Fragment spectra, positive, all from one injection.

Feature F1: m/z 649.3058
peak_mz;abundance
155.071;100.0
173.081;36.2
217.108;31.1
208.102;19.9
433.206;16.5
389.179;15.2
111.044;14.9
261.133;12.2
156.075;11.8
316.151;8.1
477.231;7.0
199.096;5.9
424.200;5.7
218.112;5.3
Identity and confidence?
Best ion formula, uncertain: C30H49O15+. Elutes at 6.7 min.
Peak assignments: 111.044 = C6H7O2+; 155.071 = C8H11O3+; 173.081 = C8H13O4+; 199.096 = C10H15O4+; 217.108 = C10H17O5+; 261.133 = C12H21O6+; 389.179 = C18H29O9+; 433.206 = C20H33O10+; 477.231 = C22H37O11+
Possible structures for C30H48O15 [M+H]+ (probability): O=C1CCCCC(=O)OCCOCCOC(=O)CCCCC(=O)OCCOCCOC(=O)CCCCC(=O)OCCOCCO1 (in silico): 22%; something else: 78%

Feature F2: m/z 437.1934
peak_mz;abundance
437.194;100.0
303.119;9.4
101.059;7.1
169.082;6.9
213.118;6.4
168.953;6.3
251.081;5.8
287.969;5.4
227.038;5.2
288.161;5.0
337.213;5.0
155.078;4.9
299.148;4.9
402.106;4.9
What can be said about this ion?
Best ion formula, uncertain: C24H30NaO6+. Another ion of the same compound would help confirm this. Elutes at 5.9 min.

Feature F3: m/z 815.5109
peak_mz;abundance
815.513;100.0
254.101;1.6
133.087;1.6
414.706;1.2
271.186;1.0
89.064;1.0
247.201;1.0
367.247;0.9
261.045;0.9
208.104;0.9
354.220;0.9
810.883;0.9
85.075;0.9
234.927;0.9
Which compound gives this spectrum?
Best ion formula, uncertain: C41H76NaO14+. Another ion of the same compound would help confirm this. Elutes at 7.1 min.

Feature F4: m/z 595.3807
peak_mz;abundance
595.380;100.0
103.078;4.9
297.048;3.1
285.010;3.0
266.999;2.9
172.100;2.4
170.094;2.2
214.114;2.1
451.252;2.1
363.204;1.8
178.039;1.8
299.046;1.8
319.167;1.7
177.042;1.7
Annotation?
Best ion formula, uncertain: C31H56NaO9+. Another ion of the same compound would help confirm this. Elutes at 7.2 min.

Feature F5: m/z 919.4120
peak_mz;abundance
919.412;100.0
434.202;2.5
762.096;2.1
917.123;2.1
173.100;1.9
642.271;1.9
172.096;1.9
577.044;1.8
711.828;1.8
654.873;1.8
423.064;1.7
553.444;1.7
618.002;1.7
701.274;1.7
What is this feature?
Best ion formula, uncertain: C41H68NaO21+. Another ion of the same compound would help confirm this. Elutes at 5.8 min.

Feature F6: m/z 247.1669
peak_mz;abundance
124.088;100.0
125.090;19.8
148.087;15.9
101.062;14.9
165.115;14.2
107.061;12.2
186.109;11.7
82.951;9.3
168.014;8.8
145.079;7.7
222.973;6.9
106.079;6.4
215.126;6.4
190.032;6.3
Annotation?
Best ion formula, uncertain: C12H19N6+. This scan alone may not settle the call. Elutes at 6.8 min.
Peak assignments: 107.061 = C6H7N2+; 124.088 = C6H10N3+; 148.087 = C8H10N3+ (C4H9N3 lost); 165.115 = C8H13N4+ (C4H6N2 lost)

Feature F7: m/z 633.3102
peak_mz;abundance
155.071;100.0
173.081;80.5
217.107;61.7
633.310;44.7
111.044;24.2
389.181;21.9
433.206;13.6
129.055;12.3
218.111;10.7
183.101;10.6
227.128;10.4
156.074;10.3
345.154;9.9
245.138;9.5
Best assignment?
Best ion formula, uncertain: C30H49O14+. Elutes at 5.8 min.
Peak assignments: 111.044 = C6H7O2+; 129.055 = C6H9O3+; 155.071 = C8H11O3+; 173.081 = C8H13O4+; 183.101 = C10H15O3+; 217.107 = C10H17O5+; 227.128 = C12H19O4+; 245.138 = C12H21O5+; 345.154 = C16H25O8+; 389.181 = C18H29O9+; 433.206 = C20H33O10+; 633.310 = precursor

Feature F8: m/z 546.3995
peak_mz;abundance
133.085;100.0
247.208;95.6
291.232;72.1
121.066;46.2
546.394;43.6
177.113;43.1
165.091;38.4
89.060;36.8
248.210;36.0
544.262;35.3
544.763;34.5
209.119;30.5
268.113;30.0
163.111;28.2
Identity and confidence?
Best ion formula, uncertain: C29H56NO8+. Elutes at 7.2 min.
Peak assignments: 121.066 = C8H9O+; 163.111 = C11H15O+; 165.091 = C10H13O2+; 209.119 = C12H17O3+; 247.208 = C17H27O+; 291.232 = C19H31O2+

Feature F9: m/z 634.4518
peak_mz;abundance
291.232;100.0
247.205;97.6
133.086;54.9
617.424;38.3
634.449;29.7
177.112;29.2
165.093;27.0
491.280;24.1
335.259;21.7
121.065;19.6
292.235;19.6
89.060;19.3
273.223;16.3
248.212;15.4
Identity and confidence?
[M+NH4]+ of C33H60O10; best candidate, uncertain: Nonoxynol-9, CCCCCCCCCc1ccc(OCCOCCOCCOCCOCCOCCOCCOCCOCCO)cc1. Elutes at 7.1 min.
Peak assignments: 89.060 = C4H9O2+; 121.065 = C8H9O+; 133.086 = C6H13O3+; 165.093 = C10H13O2+; 177.112 = C8H17O4+; 247.205 = C17H27O+; 273.223 = C19H29O+; 291.232 = C19H31O2+; 335.259 = C21H35O3+; 491.280 = C24H43O10+; 617.424 = C33H61O10+ (NH3 lost); 634.449 = precursor
Possible structures for C33H60O10 [M+NH4]+ (probability): Nonoxynol-9, CCCCCCCCCc1ccc(OCCOCCOCCOCCOCCOCCOCCOCCOCCO)cc1: 52%; CCC(C)CCC(CC)c1ccc(OCCOCCOCCOCCOCCOCCOCCOCCOCCO)cc1: 7%; CCC(C)CC(C)(CC)c1ccc(OCCOCCOCCOCCOCCOCCOCCOCCOCCO)cc1: 6%; CCCCCCC(C)(C)c1ccc(OCCOCCOCCOCCOCCOCCOCCOCCOCCO)cc1: 5%; something else: 30%

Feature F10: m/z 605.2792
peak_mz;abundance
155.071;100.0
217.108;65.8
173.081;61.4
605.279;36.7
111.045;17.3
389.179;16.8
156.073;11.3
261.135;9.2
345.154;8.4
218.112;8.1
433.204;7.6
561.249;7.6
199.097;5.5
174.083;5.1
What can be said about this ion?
C28H45O14+; most likely C28H44O14 as [M+H]+. No structure assigned. Elutes at 5.5 min.
Peak assignments: 111.045 = C6H7O2+; 155.071 = C8H11O3+; 173.081 = C8H13O4+; 199.097 = C10H15O4+; 217.108 = C10H17O5+; 261.135 = C12H21O6+; 345.154 = C16H25O8+; 389.179 = C18H29O9+; 433.204 = C20H33O10+; 561.249 = C26H41O13+ (C2H4O lost); 605.279 = precursor

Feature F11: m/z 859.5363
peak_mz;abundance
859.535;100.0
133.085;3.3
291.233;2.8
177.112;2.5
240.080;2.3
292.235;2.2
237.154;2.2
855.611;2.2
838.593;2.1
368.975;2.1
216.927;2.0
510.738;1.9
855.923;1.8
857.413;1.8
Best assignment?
Best ion formula, uncertain: C43H80NaO15+. Another ion of the same compound would help confirm this. Elutes at 7.0 min.

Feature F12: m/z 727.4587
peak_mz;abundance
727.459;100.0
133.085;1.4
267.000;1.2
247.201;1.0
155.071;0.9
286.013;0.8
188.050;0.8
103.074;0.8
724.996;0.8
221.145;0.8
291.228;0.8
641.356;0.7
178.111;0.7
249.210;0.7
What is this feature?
Tentatively CCCCCCCCCc1ccc(OCCOCCOCCOCCOCCOCCOCCOCCOCCOCCOCCO)cc1 or a related isomer (C37H68O12, [M+Na]+). Another ion of the same compound would help confirm this. Elutes at 7.1 min.
Peak assignments: 103.074 = C5H11O2+; 133.085 = C6H13O3+; 155.071 = C8H11O3+; 247.201 = C15H28NaO+; 267.000 = C7H7O11+; 291.228 = C17H32NaO2+; 641.356 = C31H54NaO12+ (C6H14 lost); 727.459 = precursor

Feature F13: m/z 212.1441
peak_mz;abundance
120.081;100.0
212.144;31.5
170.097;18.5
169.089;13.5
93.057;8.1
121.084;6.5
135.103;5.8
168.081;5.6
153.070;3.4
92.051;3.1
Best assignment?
[M+H]+ of C15H17N; best candidate, uncertain: N-phenyl-4-propan-2-ylaniline, CC(C)c1ccc(Nc2ccccc2)cc1. Elutes at 7.2 min.
Peak assignments: 120.081 = C8H10N+ (C7H8 lost); 168.081 = C12H10N+ (C3H8 lost); 170.097 = C12H12N+ (C3H6 lost); 212.144 = precursor
Possible structures for C15H17N [M+H]+ (probability): N-phenyl-4-propan-2-ylaniline, CC(C)c1ccc(Nc2ccccc2)cc1: 67%; something else: 33%

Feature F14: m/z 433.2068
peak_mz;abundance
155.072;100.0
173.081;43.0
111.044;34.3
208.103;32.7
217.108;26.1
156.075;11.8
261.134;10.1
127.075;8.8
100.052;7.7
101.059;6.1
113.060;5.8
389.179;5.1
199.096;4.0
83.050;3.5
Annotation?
Tentatively 1,4,7,14,17,20-hexaoxacyclohexacosane-8,13,21,26-tetrone, O=C1CCCCC(=O)OCCOCCOC(=O)CCCCC(=O)OCCOCCO1 or a related isomer (C20H32O10, [M+H]+). Class: Carboxylic acids and derivatives. Elutes at 6.0 min.
Peak assignments: 101.059 = C5H9O2+; 111.044 = C6H7O2+; 113.060 = C6H9O2+; 127.075 = C7H11O2+; 155.072 = C8H11O3+; 173.081 = C8H13O4+; 217.108 = C10H17O5+; 261.134 = C12H21O6+; 389.179 = C18H29O9+ (C2H4O lost)
Possible structures for C20H32O10 [M+H]+ (probability): 1,4,7,14,17,20-hexaoxacyclohexacosane-8,13,21,26-tetrone, O=C1CCCCC(=O)OCCOCCOC(=O)CCCCC(=O)OCCOCCO1: 38%; something else: 62%

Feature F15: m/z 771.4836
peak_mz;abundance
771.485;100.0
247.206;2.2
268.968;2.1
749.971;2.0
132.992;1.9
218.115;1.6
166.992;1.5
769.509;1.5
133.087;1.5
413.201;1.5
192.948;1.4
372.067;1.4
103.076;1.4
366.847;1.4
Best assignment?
Best ion formula, uncertain: C39H72NaO13+. Another ion of the same compound would help confirm this. Elutes at 7.0 min.

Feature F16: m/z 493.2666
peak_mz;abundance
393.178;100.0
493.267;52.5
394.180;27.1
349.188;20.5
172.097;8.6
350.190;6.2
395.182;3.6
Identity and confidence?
Best ion formula, uncertain: C27H38N2NaO5+. Another ion of the same compound would help confirm this. Elutes at 6.8 min.
Peak assignments: 172.097 = C8H14NO3+; 393.178 = C21H26N2NaO4+; 493.267 = precursor

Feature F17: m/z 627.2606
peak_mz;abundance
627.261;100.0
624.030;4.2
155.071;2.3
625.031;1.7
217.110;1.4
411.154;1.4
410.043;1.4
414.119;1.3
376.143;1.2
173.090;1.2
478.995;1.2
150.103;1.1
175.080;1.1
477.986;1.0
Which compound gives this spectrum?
Best ion formula, uncertain: C28H44NaO14+. Another ion of the same compound would help confirm this. Elutes at 5.5 min.

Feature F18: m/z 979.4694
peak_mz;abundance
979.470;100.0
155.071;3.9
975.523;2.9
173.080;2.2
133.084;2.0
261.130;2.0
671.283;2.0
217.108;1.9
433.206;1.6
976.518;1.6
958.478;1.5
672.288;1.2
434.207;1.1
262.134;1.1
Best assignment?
Best ion formula, uncertain: C44H76NaO22+. Another ion of the same compound would help confirm this. Elutes at 5.5 min.
Peak assignments: 155.071 = C8H11O3+; 979.470 = precursor

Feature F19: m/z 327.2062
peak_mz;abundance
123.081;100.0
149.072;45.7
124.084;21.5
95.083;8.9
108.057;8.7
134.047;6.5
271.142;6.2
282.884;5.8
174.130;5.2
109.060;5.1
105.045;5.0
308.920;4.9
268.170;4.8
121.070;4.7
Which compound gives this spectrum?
Best ion formula, uncertain: C20H27N2O2+. Elutes at 6.1 min.
Peak assignments: 105.045 = C6H5N2+; 123.081 = C8H11O+; 149.072 = C8H9N2O+; 174.130 = C12H16N+; 268.170 = C18H22NO+ (C2H5NO lost); 271.142 = C16H19N2O2+ (C4H8 lost)
Possible structures for C20H26N2O2 [M+H]+ (probability): Cc1cc(C(C)NCC2CC(=O)N(C)C2c2ccccc2)oc1C: 18%; something else: 82%

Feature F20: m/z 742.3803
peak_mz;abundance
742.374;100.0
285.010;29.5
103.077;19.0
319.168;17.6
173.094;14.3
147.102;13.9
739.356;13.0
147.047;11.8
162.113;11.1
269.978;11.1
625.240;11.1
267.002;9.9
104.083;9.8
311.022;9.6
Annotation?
Fragments with one fitting formula: 104.083 C3H10N3O+, 103.077 C5H11O2+. Elutes at 6.8 min.

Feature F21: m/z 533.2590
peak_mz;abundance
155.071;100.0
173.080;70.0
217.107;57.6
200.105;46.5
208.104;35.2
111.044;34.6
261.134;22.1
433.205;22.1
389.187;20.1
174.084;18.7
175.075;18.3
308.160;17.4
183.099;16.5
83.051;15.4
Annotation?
Fragments with one fitting formula: 83.051 C5H7O+. Elutes at 6.7 min.

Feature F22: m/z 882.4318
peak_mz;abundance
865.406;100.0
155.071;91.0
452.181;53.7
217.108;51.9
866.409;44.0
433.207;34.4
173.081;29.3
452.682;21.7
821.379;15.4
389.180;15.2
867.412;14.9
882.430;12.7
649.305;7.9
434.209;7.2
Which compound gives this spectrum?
Best ion formula, uncertain: C40H68NO20+. Elutes at 6.0 min.
Peak assignments: 155.071 = C8H11O3+; 173.081 = C8H13O4+; 217.108 = C10H17O5+; 389.180 = C18H29O9+; 433.207 = C20H33O10+; 452.181 = C18H30NO12+; 649.305 = C30H49O15+; 821.379 = C38H61O19+ (C2H7NO lost); 865.406 = C40H65O20+ (NH3 lost); 882.430 = precursor

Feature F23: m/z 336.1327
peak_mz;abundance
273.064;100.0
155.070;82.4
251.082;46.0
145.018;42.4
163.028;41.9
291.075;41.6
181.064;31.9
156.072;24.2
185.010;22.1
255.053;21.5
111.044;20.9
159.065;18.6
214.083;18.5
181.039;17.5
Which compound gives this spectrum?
Losses from the precursor: C2H7N to 291.075. Elutes at 5.9 min.

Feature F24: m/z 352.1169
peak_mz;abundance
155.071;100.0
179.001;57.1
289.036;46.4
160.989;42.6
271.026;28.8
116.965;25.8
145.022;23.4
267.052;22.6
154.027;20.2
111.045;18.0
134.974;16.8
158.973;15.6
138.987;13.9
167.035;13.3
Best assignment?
Best ion formula, uncertain: C18H19NNaO5+. Elutes at 5.5 min.

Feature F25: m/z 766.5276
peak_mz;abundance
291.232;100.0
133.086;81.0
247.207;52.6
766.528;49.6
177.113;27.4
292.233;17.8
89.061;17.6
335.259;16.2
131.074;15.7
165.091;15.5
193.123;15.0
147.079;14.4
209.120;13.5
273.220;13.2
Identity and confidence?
Best ion formula, uncertain: C39H76NO13+. Elutes at 7.1 min.
Peak assignments: 89.061 = C4H9O2+; 133.086 = C6H13O3+; 147.079 = C10H11O+; 165.091 = C10H13O2+; 177.113 = C8H17O4+; 193.123 = C12H17O2+; 247.207 = C17H27O+; 273.220 = C19H29O+; 291.232 = C19H31O2+; 335.259 = C21H35O3+; 766.528 = precursor
Possible structures for C39H72O13 [M+NH4]+ (probability): CCCCCCCCCc1ccc(OCCOCCOCCOCCOCCOCCOCCOCCOCCOCCOCCOCCO)cc1: 48%; something else: 52%

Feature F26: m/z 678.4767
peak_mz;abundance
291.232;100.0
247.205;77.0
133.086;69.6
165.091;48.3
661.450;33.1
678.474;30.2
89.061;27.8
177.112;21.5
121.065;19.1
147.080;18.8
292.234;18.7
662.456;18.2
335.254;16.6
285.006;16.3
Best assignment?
Tentatively CCCCCCCCCc1ccc(OCCOCCOCCOCCOCCOCCOCCOCCOCCOCCO)cc1 or a related isomer (C35H64O11, [M+NH4]+). Elutes at 7.1 min.
Peak assignments: 89.061 = C4H9O2+; 121.065 = C8H9O+; 133.086 = C6H13O3+; 147.080 = C10H11O+; 165.091 = C10H13O2+; 177.112 = C8H17O4+; 247.205 = C17H27O+; 291.232 = C19H31O2+; 661.450 = C35H65O11+ (NH3 lost); 662.456 = C34H64NO11+ (CH4 lost); 678.474 = precursor
Possible structures for C35H64O11 [M+NH4]+ (probability): CCCCCCCCCc1ccc(OCCOCCOCCOCCOCCOCCOCCOCCOCCOCCO)cc1: 27%; CCCCCCC(C)(C)c1ccc(OCCOCCOCCOCCOCCOCCOCCOCCOCCOCCO)cc1: 16%; CC(C)CC(C)CC(C)c1ccc(OCCOCCOCCOCCOCCOCCOCCOCCOCCOCCO)cc1: 4%; something else: 53%

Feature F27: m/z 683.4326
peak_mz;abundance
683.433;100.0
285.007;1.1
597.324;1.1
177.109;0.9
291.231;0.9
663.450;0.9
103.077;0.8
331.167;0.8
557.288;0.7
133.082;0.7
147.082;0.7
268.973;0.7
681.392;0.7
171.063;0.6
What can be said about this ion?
Best ion formula, uncertain: C35H64NaO11+. Another ion of the same compound would help confirm this. Elutes at 7.1 min.

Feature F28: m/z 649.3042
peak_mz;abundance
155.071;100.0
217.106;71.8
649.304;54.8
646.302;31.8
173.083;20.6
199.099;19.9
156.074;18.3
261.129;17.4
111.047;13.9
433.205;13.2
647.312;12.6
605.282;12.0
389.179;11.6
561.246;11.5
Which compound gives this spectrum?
Best ion formula, uncertain: C30H49O15+. Another ion of the same compound would help confirm this. Elutes at 5.7 min.
Peak assignments: 155.071 = C8H11O3+; 173.083 = C8H13O4+; 199.099 = C10H15O4+; 217.106 = C10H17O5+; 261.129 = C19H17O+; 389.179 = C18H29O9+; 433.205 = C20H33O10+; 605.282 = C28H45O14+ (C2H4O lost); 649.304 = precursor

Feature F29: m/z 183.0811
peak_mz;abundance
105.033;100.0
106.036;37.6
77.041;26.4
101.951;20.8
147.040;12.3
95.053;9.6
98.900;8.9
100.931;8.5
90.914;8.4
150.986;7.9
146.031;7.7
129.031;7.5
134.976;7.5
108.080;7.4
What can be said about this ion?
[M+H]+ of C13H10O; best candidate, uncertain: Benzophenone, O=C(c1ccccc1)c1ccccc1. Elutes at 5.8 min.
Peak assignments: 77.041 = C6H5+; 105.033 = C7H5O+ (C6H6 lost)
Possible structures for C13H10O [M+H]+ (probability): Benzophenone, O=C(c1ccccc1)c1ccccc1: 58%; something else: 42%

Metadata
Acquired on: maXis
Method: C18 reversed phase, positive mode, LC-MS/MS, maXis Impact
Run type: blank
Project: Swab background analysis of catchall buccal swabs
Tags: Swab background
